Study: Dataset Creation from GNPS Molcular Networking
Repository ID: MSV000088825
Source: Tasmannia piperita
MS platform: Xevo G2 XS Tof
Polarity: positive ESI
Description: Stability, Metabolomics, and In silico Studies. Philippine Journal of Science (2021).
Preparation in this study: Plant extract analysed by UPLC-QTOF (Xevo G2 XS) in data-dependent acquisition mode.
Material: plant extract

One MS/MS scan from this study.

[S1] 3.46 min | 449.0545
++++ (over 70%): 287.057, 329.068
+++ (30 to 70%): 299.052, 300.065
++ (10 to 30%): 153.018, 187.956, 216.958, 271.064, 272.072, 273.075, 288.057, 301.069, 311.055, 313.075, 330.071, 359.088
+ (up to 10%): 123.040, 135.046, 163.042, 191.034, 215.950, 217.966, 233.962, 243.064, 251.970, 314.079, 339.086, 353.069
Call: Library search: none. Tentative formulas, best first: C21H18KN2O5S+ (score 0.28, explains 100%).
